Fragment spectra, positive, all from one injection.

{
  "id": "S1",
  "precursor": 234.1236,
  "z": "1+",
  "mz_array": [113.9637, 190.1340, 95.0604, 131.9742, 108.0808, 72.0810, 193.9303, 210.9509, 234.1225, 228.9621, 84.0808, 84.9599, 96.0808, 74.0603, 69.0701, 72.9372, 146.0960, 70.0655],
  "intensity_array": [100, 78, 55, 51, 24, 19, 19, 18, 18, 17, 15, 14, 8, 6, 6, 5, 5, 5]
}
Ion formula probably C12H16N3O2+. Eluted at 1.0 min.

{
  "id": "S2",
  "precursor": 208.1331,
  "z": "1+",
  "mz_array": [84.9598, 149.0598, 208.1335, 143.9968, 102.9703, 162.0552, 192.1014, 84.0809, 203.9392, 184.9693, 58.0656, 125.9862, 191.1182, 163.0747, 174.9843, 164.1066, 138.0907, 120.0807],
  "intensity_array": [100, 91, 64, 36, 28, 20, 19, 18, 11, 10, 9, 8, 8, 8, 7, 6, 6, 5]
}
Ion formula probably C12H18NO2+. Some main peaks are unassigned, so the spectrum may be mixed. Eluted at 1.0 min.

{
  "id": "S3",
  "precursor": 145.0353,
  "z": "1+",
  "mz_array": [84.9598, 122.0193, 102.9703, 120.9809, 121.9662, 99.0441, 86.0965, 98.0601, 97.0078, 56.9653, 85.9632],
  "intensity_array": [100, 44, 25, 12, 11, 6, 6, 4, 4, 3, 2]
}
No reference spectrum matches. No formula scored well. Low-mass fragments fit 99.0441 C5H7O2+. Eluted at 1.0 min.

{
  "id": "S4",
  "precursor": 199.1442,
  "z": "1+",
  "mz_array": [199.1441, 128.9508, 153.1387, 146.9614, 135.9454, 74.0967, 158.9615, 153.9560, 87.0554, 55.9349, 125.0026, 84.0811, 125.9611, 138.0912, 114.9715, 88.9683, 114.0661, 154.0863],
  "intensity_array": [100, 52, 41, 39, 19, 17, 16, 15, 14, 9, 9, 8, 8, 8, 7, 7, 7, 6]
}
Ion formula probably C10H19N2O2+. This ion alone may not settle the call. Eluted at 1.0 min.

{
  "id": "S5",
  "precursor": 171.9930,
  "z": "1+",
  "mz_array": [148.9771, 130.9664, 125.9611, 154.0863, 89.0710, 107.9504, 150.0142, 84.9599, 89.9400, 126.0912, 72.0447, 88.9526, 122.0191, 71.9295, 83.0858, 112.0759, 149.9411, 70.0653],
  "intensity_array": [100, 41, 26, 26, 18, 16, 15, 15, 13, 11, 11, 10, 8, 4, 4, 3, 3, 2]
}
Reads as inorganic or metal-containing ion. Eluted at 1.0 min.

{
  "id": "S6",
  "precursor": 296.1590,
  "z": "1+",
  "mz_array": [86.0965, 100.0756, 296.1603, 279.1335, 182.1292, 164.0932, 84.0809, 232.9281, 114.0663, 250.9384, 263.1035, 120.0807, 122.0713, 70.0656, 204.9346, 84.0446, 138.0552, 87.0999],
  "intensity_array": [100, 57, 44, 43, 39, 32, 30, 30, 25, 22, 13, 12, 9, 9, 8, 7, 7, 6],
  "annotation": ["C5H12N+", "C5H10NO+", "precursor", "", "C9H16N3O+", "", "C5H10N+", "", "C4H8N3O+", "", "", "C8H10N+", "C6H8N3+", "C4H8N+", "", "C4H6NO+", "C7H8NO2+", ""]
}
Ion C12H23N3NaO4+, likely [M+Na]+ of C12H23N3O4; structure open. This ion alone may not settle the call. Eluted at 1.0 min.

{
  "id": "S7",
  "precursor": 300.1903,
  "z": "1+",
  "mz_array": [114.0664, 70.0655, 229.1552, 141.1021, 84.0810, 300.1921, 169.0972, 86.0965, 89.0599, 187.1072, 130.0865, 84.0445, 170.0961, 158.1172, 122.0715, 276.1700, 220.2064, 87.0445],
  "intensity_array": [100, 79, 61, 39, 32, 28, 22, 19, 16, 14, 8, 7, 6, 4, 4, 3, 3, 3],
  "annotation": ["C4H8N3O+", "C4H8N+", "C11H21N2O3+", "C7H13N2O+", "C5H10N+", "precursor", "C8H13N2O2+", "C5H12N+", "", "C8H15N2O3+", "C6H12NO2+", "C4H6NO+", "C12H12N+", "C8H16NO2+", "", "", "", ""]
}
Ion C14H26N3O4+, likely [M+H]+ of C14H25N3O4; structure open. Eluted at 1.1 min.

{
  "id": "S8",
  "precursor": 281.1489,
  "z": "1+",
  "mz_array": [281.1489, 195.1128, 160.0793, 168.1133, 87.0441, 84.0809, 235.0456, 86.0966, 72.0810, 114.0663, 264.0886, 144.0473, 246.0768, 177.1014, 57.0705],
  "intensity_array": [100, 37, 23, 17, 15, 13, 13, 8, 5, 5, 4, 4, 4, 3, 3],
  "annotation": ["precursor", "C10H15N2O2+", "", "", "C4H7O2+", "C5H10N+", "", "C5H12N+", "C4H10N+", "", "", "", "", "C10H13N2O+", "C4H9+"]
}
Ion formula probably C14H21N2O4+. A better scan would help confirm this. Eluted at 1.1 min.
